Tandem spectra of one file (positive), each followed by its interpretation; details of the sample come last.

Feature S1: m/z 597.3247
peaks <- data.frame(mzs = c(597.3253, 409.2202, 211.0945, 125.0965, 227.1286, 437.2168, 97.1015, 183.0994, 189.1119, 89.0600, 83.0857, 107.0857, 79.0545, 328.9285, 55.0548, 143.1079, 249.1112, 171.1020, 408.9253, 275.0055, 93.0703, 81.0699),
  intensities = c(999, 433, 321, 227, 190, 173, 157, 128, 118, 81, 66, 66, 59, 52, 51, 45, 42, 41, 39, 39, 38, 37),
  ion = c("precursor", "C20H34NaO7+", "C9H16NaO4+", "C8H13O+", "C12H19O4+", NA, "C7H13+", "C8H16NaO3+", "C9H17O4+", "C4H9O2+", "C6H11+", "C8H11+", "C6H7+", NA, "C4H7+", NA, NA, "C9H15O3+", NA, NA, "C7H9+", "C6H9+"))
Best ion formula, uncertain: C29H50NaO11+. Eluted at 279 s.

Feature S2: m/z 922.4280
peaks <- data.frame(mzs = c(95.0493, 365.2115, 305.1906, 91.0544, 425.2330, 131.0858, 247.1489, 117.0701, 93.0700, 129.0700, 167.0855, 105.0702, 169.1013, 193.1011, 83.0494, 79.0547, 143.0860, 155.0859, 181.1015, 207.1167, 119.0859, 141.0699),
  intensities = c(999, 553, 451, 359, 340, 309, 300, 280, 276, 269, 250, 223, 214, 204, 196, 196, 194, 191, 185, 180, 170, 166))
By mass alone: 169.1013 C13H13+, 155.0859 C12H11+, 143.0860 C11H11+, 141.0699 C11H9+, 131.0858 C10H11+, 129.0700 C10H9+, 119.0859 C9H11+, 117.0701 C9H9+, 105.0702 C8H9+, 95.0493 C6H7O+, 93.0700 C7H9+, 91.0544 C7H7+, 83.0494 C5H7O+, 79.0547 C6H7+. Eluted at 281 s.

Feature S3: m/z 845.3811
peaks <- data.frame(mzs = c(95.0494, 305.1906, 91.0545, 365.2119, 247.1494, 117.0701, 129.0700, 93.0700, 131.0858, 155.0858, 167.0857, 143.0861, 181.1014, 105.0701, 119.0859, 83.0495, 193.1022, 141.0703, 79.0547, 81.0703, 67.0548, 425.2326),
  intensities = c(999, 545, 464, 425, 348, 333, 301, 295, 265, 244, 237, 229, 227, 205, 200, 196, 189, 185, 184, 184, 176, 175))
By mass alone: 155.0858 C12H11+, 143.0861 C11H11+, 141.0703 C11H9+, 131.0858 C10H11+, 129.0700 C10H9+, 119.0859 C9H11+, 117.0701 C9H9+, 105.0701 C8H9+, 95.0494 C6H7O+, 93.0700 C7H9+, 91.0545 C7H7+, 83.0495 C5H7O+, 81.0703 C6H9+, 79.0547 C6H7+, 67.0548 C5H7+. Eluted at 282 s.

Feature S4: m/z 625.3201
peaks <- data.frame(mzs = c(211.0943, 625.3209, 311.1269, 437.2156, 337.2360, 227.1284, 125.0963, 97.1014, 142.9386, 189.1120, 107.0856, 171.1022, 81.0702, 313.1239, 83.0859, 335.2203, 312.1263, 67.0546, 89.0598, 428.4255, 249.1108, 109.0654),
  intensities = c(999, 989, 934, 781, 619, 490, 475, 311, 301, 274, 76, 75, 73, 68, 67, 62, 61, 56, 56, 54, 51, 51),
  ion = c("C9H16NaO4+", "precursor", NA, "C21H34NaO8+", "C18H34NaO4+", "C12H19O4+", "C8H13O+", "C7H13+", NA, "C9H17O4+", "C8H11+", "C9H15O3+", "C6H9+", NA, "C6H11+", "C18H32NaO4+", NA, "C5H7+", "C4H9O2+", NA, "C12H18NaO4+", "C7H9O+"))
Best ion formula, uncertain: C30H50NaO12+. Eluted at 283 s.

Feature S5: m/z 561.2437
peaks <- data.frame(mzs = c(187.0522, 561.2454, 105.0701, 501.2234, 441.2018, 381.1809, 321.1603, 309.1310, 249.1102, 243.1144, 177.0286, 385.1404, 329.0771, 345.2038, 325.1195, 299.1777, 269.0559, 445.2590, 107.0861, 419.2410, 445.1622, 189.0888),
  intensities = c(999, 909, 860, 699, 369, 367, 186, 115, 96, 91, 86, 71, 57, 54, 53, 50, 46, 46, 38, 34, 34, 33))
Precursor loses C2H4O2 to 501.2234, C6H12O6 to 381.1809. By mass alone: 105.0701 C8H9+. Eluted at 286 s.

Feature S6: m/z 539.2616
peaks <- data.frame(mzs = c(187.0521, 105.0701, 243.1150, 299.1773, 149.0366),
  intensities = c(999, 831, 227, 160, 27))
By mass alone: 105.0701 C8H9+. Tentative formulas, best first: C29H40NaO8+ (score 0.49, explains 95%); C24H44O11P+ (score 0.45, explains 98%). Eluted at 286 s.

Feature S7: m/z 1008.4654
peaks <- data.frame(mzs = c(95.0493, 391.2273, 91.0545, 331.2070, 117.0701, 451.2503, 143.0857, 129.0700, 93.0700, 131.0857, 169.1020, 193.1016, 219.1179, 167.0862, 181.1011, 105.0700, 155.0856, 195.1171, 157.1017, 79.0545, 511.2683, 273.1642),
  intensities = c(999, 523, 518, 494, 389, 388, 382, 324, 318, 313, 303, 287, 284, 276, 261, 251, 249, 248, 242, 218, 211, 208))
By mass alone: 167.0862 C13H11+, 157.1017 C12H13+, 155.0856 C12H11+, 143.0857 C11H11+, 131.0857 C10H11+, 129.0700 C10H9+, 117.0701 C9H9+, 105.0700 C8H9+, 95.0493 C6H7O+, 93.0700 C7H9+, 91.0545 C7H7+, 79.0545 C6H7+. Eluted at 289 s.

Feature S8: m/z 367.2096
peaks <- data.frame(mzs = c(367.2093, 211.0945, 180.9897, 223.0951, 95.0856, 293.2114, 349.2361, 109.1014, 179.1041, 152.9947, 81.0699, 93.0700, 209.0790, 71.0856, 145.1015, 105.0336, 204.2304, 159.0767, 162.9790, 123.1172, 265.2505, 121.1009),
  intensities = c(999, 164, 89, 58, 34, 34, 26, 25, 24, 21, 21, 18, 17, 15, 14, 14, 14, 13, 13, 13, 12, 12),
  ion = c("precursor", "C9H16NaO4+", NA, "C10H16NaO4+", "C7H11+", "C18H29O3+", NA, "C8H13+", "C9H16NaO2+", NA, "C6H9+", "C7H9+", "C9H14NaO4+", "C5H11+", "C11H13+", "C7H5O+", NA, NA, NA, "C9H15+", NA, "C9H13+"))
C18H32NaO6+; most likely C18H32O6 as [M+Na]+. No structure assigned. Eluted at 289 s.

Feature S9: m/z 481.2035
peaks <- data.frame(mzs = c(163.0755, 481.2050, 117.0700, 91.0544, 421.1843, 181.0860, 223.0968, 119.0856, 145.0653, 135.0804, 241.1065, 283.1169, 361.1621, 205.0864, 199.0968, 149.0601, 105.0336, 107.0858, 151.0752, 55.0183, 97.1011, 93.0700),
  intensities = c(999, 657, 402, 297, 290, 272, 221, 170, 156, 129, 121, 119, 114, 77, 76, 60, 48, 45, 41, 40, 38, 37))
By mass alone: 135.0804 C9H11O+, 119.0856 C9H11+, 117.0700 C9H9+, 91.0544 C7H7+. Eluted at 290 s.

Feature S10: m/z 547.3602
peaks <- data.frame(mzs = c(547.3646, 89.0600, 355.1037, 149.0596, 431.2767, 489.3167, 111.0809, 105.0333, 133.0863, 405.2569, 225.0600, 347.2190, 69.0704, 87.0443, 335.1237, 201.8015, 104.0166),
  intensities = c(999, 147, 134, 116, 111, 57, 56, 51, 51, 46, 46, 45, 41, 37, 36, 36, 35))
By mass alone: 133.0863 C6H13O3+, 111.0809 C7H11O+, 89.0600 C4H9O2+, 87.0443 C4H7O2+, 69.0704 C5H9+. Eluted at 290 s.

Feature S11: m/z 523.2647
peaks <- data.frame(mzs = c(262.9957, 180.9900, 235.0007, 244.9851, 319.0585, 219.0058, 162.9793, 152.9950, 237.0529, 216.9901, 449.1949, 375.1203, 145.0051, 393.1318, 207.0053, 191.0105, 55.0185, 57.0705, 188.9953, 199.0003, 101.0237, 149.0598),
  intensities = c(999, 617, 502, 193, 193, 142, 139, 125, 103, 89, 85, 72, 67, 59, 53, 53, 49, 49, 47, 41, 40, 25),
  ion = c("C8H8O8P+", "C4H6O6P+", "C7H8O7P+", "C8H6O7P+", NA, "C7H8O6P+", "C4H4O5P+", "C3H6O5P+", "C8H14O6P+", "C7H6O6P+", "C20H34O9P+", NA, "C5H6O3P+", "C16H26O9P+", "C6H8O6P+", "C6H8O5P+", "C3H3O+", "C4H9+", "C6H6O5P+", "C4H8O7P+", NA, NA))
Best ion formula, uncertain: C24H44O10P+. Eluted at 293 s.
Ranked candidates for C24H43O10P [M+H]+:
22% CCCCOC(=O)CC(C(=O)OCCCC)P(=O)(O)C(CC(=O)OCCCC)C(=O)OCCCC (in silico)
78% not listed

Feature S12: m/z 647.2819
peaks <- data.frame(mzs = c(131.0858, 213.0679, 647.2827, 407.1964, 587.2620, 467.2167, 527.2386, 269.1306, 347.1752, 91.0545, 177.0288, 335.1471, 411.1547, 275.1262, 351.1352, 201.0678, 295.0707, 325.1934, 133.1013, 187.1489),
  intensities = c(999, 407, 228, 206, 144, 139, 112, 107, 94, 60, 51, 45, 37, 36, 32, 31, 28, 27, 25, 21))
Precursor loses C2H4O2 to 587.2620. By mass alone: 131.0858 C10H11+, 91.0545 C7H7+. Eluted at 294 s.

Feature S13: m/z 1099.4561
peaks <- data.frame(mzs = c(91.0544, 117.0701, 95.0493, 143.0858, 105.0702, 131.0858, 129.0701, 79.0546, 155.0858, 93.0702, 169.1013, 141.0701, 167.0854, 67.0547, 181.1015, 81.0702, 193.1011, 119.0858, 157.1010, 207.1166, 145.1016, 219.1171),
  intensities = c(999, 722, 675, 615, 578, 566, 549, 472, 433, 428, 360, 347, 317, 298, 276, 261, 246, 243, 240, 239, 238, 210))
By mass alone: 169.1013 C13H13+, 157.1010 C12H13+, 155.0858 C12H11+, 145.1016 C11H13+, 143.0858 C11H11+, 141.0701 C11H9+, 131.0858 C10H11+, 129.0701 C10H9+, 119.0858 C9H11+, 117.0701 C9H9+, 105.0702 C8H9+, 95.0493 C6H7O+, 93.0702 C7H9+, 91.0544 C7H7+, 81.0702 C6H9+, 79.0546 C6H7+, 67.0547 C5H7+. Eluted at 295 s.

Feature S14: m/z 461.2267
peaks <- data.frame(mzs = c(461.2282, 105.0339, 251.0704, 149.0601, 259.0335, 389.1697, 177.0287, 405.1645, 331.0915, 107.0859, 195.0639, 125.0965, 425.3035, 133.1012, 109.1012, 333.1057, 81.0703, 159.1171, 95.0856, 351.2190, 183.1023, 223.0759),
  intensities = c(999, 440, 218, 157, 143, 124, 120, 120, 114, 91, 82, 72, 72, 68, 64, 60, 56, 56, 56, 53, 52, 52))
Precursor loses C4H8 to 405.1645. By mass alone: 159.1171 C12H15+, 133.1012 C10H13+, 125.0965 C8H13O+, 109.1012 C8H13+, 107.0859 C8H11+, 95.0856 C7H11+, 81.0703 C6H9+. Eluted at 298 s.

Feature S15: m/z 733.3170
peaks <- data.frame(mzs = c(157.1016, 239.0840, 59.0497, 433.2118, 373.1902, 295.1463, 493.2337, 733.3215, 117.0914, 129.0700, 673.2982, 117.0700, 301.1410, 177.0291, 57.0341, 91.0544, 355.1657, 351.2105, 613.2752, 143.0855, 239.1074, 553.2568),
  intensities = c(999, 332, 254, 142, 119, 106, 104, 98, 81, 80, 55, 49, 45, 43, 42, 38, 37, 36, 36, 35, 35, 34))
By mass alone: 157.1016 C12H13+, 129.0700 C10H9+, 117.0914 C6H13O2+, 59.0497 C3H7O+. Tentative formulas, best first: C32H55NaO15P+ (score 0.09, explains 100%). Eluted at 300 s.

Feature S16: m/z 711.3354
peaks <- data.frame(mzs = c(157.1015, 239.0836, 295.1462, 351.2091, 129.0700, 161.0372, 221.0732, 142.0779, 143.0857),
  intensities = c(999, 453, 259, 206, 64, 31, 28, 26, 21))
By mass alone: 157.1015 C12H13+, 129.0700 C10H9+. Eluted at 301 s.

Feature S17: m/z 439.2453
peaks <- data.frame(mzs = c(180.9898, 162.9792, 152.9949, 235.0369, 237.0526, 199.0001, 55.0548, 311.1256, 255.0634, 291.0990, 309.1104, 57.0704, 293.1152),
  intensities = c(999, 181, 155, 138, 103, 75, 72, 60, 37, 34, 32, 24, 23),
  ion = c("C4H6O6P+", "C4H4O5P+", "C3H6O5P+", "C8H12O6P+", "C8H14O6P+", "C4H8O7P+", "C4H7+", "C12H24O7P+", NA, NA, NA, NA, NA))
C20H40O8P+; most likely C20H39O8P as [M+H]+. No structure assigned. Eluted at 304 s.
Ranked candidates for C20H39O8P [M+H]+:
12% CCCCOC(=O)C(CC(=O)OCCCCO)P(=O)(OCCCC)OCCCC (in silico)
3% CCCCOC(=O)C(CC(=O)OCC(O)CC)P(=O)(OCCCC)OCCCC (in silico)
85% not listed

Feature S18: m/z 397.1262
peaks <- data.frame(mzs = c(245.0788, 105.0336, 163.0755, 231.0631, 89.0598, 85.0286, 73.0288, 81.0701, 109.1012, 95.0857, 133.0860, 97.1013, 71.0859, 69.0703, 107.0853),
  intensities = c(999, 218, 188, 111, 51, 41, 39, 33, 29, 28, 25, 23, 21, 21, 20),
  ion = c("C12H14NaO4+", "C7H5O+", "C10H11O2+", "C11H12NaO4+", "C4H9O2+", "C4H5O2+", NA, NA, NA, NA, NA, NA, NA, NA, NA))
C20H22NaO7+; most likely C20H22O7 as [M+Na]+. No structure assigned. Eluted at 304 s.

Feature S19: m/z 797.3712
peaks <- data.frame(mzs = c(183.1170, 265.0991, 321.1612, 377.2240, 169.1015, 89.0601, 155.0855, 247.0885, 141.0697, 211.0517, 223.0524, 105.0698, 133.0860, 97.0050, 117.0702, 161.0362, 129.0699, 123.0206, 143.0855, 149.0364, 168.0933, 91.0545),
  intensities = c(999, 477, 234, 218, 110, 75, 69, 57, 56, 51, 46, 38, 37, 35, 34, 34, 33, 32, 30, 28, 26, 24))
By mass alone: 169.1015 C13H13+, 155.0855 C12H11+, 141.0697 C11H9+, 89.0601 C4H9O2+. Eluted at 308 s.

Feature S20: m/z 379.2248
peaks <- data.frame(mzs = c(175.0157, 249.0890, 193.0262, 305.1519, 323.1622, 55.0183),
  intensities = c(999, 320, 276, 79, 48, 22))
Tentative formulas, best first: C18H36O6P+ (score 0.69, explains 100%); C23H32NaO3+ (score 0.11, explains 100%). Top candidate: [M+H]+ of C18H35O6P. Assuming C18H36O6P+: main product ions: 323.1622 C14H28O6P+, 305.1519 C14H26O5P+, 249.0890 C10H18O5P+, 193.0262 C6H10O5P+, 175.0157 C6H8O4P+. Eluted at 308 s.

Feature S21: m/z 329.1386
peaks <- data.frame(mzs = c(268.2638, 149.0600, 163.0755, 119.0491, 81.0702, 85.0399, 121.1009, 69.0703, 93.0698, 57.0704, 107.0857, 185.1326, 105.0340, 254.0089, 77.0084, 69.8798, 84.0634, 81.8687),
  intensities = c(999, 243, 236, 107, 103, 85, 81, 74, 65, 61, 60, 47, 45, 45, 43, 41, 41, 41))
Ion formula C19H21O5+; adduct and structure open. A better scan would help confirm this. Eluted at 308 s.

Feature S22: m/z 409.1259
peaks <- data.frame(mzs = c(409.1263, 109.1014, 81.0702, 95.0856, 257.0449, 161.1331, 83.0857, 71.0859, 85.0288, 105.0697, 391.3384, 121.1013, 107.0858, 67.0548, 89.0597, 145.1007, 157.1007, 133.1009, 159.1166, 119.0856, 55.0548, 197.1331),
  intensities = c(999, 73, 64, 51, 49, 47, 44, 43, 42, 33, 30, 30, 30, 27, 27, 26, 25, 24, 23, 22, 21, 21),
  ion = c("precursor", "C8H13+", "C6H9+", "C7H11+", "C14H9O5+", "C12H17+", "C6H11+", "C5H11+", "C4H5O2+", "C8H9+", NA, "C9H13+", "C8H11+", "C5H7+", "C4H9O2+", "C11H13+", "C12H13+", "C10H13+", "C12H15+", "C9H11+", "C4H7+", "C15H17+"))
Best ion formula, uncertain: C21H22NaO7+. A better scan would help confirm this. Eluted at 309 s.

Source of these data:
Organism: Homo sapiens
Mass spectrometer: Q Exactive
Material: skin swab
Time: day 10
Method: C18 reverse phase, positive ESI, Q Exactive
Treatment: bacteriophage therapy with antibiotics
Extract: ethanol-water (1:1)
Clinical group: Staphylococcus aureus device infection
Project: Bacteriophage
